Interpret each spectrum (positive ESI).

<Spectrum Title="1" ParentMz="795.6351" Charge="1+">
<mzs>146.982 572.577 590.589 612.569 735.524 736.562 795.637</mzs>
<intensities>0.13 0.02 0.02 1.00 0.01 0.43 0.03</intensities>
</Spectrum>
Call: C44H89N2NaO6P+; most likely C44H89N2O6P as [M+Na]+. No structure assigned. Confidence 0.76. Retention time: 22.8 min.
Fragment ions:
  146.982 C2H5NaO4P+
  736.562 C41H80NNaO6P+ loss of C3H9N
  795.637 C44H89N2NaO6P+ precursor

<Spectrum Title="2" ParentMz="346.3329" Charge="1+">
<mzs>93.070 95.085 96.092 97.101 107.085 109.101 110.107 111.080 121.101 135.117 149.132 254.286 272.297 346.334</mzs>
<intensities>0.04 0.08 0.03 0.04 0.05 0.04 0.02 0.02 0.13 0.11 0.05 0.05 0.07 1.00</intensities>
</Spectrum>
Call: Fragments with one fitting formula: 135.117 C10H15+, 121.101 C9H13+, 111.080 C7H11O+, 109.101 C8H13+, 107.085 C8H11+, 97.101 C7H13+, 95.085 C7H11+, 93.070 C7H9+. Tentative formulas, best first: C20H44NO3+ (score 0.21, explains 70%). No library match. Retention time: 22.8 min.

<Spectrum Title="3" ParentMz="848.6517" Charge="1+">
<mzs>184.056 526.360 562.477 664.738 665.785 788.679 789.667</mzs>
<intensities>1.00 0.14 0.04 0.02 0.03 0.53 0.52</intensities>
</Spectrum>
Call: Composition C50H91NO7P+; not identified further. This scan alone may not settle the call. Retention time: 22.8 min.

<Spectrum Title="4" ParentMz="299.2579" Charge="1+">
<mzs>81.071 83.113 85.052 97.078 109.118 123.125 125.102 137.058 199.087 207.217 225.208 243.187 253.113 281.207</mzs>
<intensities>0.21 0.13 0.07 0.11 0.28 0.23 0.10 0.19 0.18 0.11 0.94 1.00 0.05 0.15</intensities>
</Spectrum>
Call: Best ion formula, uncertain: C18H35O3+. Retention time: 22.8 min.

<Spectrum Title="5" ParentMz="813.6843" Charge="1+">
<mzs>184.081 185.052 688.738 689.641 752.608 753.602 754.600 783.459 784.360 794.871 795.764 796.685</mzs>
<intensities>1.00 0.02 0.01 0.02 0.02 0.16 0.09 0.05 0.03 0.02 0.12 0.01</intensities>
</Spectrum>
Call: Best ion formula, uncertain: C47H94N2O6P+. This scan alone may not settle the call. Retention time: 22.9 min.

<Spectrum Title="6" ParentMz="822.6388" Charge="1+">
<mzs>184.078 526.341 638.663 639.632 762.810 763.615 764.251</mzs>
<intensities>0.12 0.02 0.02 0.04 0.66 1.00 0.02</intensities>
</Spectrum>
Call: Best ion formula, uncertain: C48H89NO7P+. This scan alone may not settle the call. Some main peaks are unassigned, so the spectrum may be mixed. Retention time: 22.9 min.

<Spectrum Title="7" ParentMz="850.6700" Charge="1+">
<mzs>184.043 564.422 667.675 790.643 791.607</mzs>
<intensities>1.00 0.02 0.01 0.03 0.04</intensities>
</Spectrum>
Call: Best ion formula, uncertain: C50H93NO7P+. This scan alone may not settle the call. Retention time: 22.9 min.

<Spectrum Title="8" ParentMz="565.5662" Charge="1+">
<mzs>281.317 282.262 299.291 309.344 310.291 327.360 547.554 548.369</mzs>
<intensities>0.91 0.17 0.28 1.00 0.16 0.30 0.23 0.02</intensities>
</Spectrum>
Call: Composition C36H73N2O2+; not identified further. This scan alone may not settle the call. Some main peaks are unassigned, so the spectrum may be mixed. Retention time: 22.9 min.

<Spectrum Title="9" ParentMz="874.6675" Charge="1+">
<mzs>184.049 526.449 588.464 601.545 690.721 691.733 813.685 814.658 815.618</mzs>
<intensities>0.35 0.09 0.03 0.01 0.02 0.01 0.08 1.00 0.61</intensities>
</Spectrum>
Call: Best ion formula, uncertain: C52H93NO7P+. This scan alone may not settle the call. Retention time: 23.0 min.

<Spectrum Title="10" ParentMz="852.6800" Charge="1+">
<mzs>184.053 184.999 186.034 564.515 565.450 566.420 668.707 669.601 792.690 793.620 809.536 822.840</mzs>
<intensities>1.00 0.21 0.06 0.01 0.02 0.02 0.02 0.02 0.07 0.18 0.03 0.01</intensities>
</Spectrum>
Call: Best ion formula, uncertain: C50H95NO7P+. This scan alone may not settle the call. Retention time: 23.0 min.

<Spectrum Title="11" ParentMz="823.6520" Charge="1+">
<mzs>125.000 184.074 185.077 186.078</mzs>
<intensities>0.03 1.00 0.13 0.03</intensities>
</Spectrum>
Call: A weak lead: PC 36:0;O, C44H88NO9P, [M+NH4]+. Confidence 0.60. Retention time: 23.0 min.
Fragment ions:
  184.074 C5H15NO4P+

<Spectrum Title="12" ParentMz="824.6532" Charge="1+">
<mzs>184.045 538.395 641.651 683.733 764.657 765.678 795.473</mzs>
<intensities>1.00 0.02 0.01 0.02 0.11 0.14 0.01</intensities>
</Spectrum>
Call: Best ion formula, uncertain: C48H91NO7P+. This scan alone may not settle the call. Retention time: 23.1 min.

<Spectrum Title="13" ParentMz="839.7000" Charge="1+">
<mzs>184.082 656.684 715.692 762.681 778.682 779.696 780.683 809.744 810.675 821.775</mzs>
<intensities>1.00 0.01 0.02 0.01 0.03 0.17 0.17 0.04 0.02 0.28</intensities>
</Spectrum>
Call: Composition C49H96N2O6P+; not identified further. This scan alone may not settle the call. Retention time: 23.4 min.

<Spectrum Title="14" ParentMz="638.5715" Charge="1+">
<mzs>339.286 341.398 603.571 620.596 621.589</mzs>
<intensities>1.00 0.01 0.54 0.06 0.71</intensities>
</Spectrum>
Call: Best ion formula, uncertain: C39H76NO5+. This scan alone may not settle the call. Some main peaks are unassigned, so the spectrum may be mixed. Retention time: 23.4 min.

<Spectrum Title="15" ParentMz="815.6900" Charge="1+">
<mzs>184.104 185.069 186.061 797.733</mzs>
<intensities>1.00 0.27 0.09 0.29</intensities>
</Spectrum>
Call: Best ion formula, uncertain: C47H94N2O6P+. The selected precursor is its M+2 isotope peak. Retention time: 23.4 min.

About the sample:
Acquired on: LTQ Velos ETD
Study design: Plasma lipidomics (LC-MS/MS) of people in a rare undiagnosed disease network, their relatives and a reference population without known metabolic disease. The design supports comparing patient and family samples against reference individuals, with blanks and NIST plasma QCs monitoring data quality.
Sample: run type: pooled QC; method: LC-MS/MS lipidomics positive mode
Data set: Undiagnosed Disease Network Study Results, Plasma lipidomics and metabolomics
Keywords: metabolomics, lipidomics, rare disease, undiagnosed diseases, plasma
